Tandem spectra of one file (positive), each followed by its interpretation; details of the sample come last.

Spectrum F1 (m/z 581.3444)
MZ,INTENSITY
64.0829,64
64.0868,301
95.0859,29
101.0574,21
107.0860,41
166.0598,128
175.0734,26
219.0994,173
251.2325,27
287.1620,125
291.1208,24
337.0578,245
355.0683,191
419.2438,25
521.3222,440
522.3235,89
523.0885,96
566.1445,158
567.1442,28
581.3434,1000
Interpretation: Fragments with one fitting formula: 107.0860 C8H11+, 95.0859 C7H11+. It comes off at 6.8 min.

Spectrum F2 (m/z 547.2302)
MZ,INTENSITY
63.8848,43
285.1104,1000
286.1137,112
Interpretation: No annotation. It comes off at 6.8 min.

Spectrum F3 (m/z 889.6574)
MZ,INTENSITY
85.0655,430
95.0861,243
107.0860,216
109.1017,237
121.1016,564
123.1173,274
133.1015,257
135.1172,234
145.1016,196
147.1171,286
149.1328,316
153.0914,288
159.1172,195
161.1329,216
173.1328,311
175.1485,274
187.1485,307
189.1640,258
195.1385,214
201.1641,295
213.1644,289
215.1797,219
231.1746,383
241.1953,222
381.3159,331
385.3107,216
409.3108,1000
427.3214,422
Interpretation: Fragments with one fitting formula: 173.1328 C13H17+, 161.1329 C12H17+, 159.1172 C12H15+, 149.1328 C11H17+, 109.1017 C8H13+, 107.0860 C8H11+, 95.0861 C7H11+, 85.0655 C5H9O+. It comes off at 6.9 min.

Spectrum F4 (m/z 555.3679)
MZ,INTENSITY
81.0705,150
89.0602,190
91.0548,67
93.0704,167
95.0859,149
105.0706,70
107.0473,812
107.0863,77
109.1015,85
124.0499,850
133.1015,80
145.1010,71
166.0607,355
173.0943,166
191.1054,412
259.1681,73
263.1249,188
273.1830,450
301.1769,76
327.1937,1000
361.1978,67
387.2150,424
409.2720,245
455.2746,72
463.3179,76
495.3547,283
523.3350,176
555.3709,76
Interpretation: Fragments with one fitting formula: 109.1015 C8H13+, 107.0863 C8H11+, 105.0706 C8H9+, 95.0859 C7H11+, 93.0704 C7H9+, 91.0548 C7H7+, 89.0602 C4H9O2+, 81.0705 C6H9+. Commonly read as 89.0602 (polyethylene glycol unit), though other structures fit. It comes off at 6.9 min.

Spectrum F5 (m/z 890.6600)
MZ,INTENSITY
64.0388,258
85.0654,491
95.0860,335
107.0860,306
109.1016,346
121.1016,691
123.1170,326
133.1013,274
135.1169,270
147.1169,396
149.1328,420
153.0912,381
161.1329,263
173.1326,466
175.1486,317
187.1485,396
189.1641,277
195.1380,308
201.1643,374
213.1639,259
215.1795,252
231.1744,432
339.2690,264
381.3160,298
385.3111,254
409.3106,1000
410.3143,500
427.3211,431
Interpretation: Fragments with one fitting formula: 173.1326 C13H17+, 161.1329 C12H17+, 149.1328 C11H17+, 109.1016 C8H13+, 107.0860 C8H11+, 95.0860 C7H11+, 85.0654 C5H9O+. It comes off at 6.9 min.

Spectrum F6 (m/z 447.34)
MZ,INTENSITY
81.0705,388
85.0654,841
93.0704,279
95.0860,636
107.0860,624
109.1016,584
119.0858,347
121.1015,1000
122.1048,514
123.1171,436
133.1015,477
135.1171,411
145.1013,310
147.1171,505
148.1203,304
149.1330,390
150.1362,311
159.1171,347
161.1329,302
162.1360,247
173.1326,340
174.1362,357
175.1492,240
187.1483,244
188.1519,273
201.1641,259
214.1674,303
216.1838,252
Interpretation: Fragments with one fitting formula: 173.1326 C13H17+, 161.1329 C12H17+, 159.1171 C12H15+, 149.1330 C11H17+, 119.0858 C9H11+, 109.1016 C8H13+, 107.0860 C8H11+, 95.0860 C7H11+, 93.0704 C7H9+, 85.0654 C5H9O+, 81.0705 C6H9+. It comes off at 6.9 min.

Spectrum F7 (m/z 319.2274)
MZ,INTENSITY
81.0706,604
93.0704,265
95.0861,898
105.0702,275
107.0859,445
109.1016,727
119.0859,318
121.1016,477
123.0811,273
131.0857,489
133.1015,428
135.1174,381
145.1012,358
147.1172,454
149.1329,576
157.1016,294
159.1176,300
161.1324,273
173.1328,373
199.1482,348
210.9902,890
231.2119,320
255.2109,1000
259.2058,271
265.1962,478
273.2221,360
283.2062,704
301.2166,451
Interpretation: Fragments with one fitting formula: 173.1328 C13H17+, 161.1324 C12H17+, 159.1176 C12H15+, 157.1016 C12H13+, 149.1329 C11H17+, 131.0857 C10H11+, 123.0811 C8H11O+, 119.0859 C9H11+, 109.1016 C8H13+, 107.0859 C8H11+, 105.0702 C8H9+, 95.0861 C7H11+, 93.0704 C7H9+, 81.0706 C6H9+. It comes off at 6.9 min.

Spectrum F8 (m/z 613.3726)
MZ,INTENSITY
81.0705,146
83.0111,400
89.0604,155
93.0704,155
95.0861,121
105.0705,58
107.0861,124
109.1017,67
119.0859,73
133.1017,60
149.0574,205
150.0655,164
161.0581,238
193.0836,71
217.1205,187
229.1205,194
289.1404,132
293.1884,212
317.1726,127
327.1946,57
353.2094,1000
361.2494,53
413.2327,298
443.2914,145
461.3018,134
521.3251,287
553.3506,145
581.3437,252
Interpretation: Fragments with one fitting formula: 119.0859 C9H11+, 109.1017 C8H13+, 107.0861 C8H11+, 105.0705 C8H9+, 95.0861 C7H11+, 93.0704 C7H9+, 89.0604 C4H9O2+, 81.0705 C6H9+. Commonly read as 89.0604 (polyethylene glycol unit), though other structures fit. It comes off at 6.9 min.

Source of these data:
Organism or sample type: Euphorbiaceae
Mass spectrometer: Q-Exactive Plus
Preparation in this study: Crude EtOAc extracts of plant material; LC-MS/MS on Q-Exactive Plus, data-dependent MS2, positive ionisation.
Setting: New Caledonia
Method: Q-Exactive Plus, ddMS2, positive mode
Material: plant crude extract
Extract: ethyl acetate
Title: New Caledonian Euphorbiaceae part2
